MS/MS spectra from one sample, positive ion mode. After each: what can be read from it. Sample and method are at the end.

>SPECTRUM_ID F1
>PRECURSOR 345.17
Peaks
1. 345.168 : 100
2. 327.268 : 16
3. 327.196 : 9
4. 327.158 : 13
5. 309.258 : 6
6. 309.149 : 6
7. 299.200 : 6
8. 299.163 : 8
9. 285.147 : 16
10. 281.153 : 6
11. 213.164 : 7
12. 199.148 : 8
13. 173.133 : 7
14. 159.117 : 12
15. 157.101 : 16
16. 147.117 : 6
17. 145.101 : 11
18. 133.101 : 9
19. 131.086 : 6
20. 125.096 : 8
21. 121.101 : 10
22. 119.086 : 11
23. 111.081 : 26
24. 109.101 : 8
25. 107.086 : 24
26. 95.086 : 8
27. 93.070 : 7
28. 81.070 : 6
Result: By mass alone: 173.133 C13H17+, 159.117 C12H15+, 147.117 C11H15+, 131.086 C10H11+, 125.096 C8H13O+, 121.101 C9H13+, 119.086 C9H11+, 111.081 C7H11O+, 109.101 C8H13+, 107.086 C8H11+, 95.086 C7H11+, 93.070 C7H9+, 81.070 C6H9+. No confident formula. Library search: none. Observed at 513 s.

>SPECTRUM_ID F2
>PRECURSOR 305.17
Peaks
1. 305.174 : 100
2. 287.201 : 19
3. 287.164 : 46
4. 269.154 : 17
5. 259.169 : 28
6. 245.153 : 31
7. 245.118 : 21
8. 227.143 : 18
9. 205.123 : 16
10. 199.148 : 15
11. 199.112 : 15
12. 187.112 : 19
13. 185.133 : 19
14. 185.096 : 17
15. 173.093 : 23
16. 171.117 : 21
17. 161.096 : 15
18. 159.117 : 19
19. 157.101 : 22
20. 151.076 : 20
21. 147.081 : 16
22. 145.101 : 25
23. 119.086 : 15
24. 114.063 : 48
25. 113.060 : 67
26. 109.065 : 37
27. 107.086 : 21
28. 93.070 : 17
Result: By mass alone: 171.117 C13H15+, 159.117 C12H15+, 119.086 C9H11+, 113.060 C6H9O2+, 109.065 C7H9O+, 107.086 C8H11+, 93.070 C7H9+. No confident formula. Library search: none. Observed at 514 s.

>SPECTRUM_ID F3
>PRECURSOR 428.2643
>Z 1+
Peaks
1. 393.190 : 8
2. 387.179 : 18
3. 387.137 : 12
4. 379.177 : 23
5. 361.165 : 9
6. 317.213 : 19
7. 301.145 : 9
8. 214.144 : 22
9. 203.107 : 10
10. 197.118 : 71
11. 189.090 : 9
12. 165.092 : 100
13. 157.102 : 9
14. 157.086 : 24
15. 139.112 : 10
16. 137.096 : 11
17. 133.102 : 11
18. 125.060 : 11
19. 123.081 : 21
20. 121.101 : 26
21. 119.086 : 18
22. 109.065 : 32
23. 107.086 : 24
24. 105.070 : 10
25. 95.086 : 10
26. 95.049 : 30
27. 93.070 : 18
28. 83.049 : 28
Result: By mass alone: 165.092 C10H13O2+, 139.112 C9H15O+, 137.096 C9H13O+, 125.060 C7H9O2+, 123.081 C8H11O+, 121.101 C9H13+, 119.086 C9H11+, 109.065 C7H9O+, 107.086 C8H11+, 105.070 C8H9+, 95.086 C7H11+, 95.049 C6H7O+, 93.070 C7H9+, 83.049 C5H7O+. No confident formula. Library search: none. Observed at 507 s.

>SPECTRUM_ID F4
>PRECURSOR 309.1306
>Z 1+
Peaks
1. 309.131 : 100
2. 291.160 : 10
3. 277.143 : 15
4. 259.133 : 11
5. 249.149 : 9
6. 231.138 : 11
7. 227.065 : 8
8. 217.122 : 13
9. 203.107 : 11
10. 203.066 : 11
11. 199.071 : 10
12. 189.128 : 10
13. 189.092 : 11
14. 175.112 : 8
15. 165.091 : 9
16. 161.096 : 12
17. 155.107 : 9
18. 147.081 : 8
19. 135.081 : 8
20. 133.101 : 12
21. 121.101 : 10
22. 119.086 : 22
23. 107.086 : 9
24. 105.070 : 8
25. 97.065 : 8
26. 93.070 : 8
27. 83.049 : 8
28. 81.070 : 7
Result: By mass alone: 155.107 C9H15O2+, 135.081 C9H11O+, 121.101 C9H13+, 119.086 C9H11+, 107.086 C8H11+, 105.070 C8H9+, 97.065 C6H9O+, 93.070 C7H9+, 83.049 C5H7O+, 81.070 C6H9+. No confident formula. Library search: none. Observed at 509 s.

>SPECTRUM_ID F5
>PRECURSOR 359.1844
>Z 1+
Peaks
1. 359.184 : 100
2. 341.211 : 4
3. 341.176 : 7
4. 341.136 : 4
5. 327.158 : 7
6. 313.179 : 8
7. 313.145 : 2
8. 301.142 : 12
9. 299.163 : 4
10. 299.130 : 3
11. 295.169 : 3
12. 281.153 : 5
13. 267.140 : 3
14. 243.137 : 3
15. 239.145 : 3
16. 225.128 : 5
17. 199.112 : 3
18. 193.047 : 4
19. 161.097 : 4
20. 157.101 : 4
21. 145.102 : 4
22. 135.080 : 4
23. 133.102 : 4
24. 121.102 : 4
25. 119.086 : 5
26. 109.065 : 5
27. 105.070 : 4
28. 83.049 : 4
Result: By mass alone: 135.080 C9H11O+, 121.102 C9H13+, 119.086 C9H11+, 109.065 C7H9O+, 105.070 C8H9+, 83.049 C5H7O+. No confident formula. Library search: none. Observed at 510 s.

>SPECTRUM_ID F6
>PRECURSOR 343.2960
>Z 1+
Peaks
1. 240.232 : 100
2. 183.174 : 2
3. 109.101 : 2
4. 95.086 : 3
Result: No confident formula. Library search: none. Observed at 512 s.

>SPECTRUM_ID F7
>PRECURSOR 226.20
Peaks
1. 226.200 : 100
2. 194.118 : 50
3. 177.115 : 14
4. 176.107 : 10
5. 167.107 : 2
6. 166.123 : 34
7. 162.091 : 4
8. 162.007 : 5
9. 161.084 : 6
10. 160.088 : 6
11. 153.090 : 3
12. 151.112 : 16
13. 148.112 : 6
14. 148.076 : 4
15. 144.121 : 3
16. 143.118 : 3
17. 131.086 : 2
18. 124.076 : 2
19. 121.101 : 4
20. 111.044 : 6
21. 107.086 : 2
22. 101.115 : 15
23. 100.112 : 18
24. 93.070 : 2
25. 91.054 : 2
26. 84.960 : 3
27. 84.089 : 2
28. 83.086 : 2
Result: Best ion formula, uncertain: C13H25N2O+. What was isolated is the M+1 isotope of that ion. Observed at 507 s.

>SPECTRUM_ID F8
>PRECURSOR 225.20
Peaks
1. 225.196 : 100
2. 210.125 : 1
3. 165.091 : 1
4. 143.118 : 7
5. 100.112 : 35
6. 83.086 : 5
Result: No confident formula. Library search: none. Observed at 507 s.

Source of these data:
Source given for the study: environmental samples
MS platform: Q Exactive
Preparation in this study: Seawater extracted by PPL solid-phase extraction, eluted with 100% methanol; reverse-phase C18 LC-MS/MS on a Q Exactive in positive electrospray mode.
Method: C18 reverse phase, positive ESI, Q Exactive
Material: seawater dissolved organic matter
Extract: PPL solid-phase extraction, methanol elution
Latitude and longitude as deposited: 34.85 N, 121.52 W
Dataset: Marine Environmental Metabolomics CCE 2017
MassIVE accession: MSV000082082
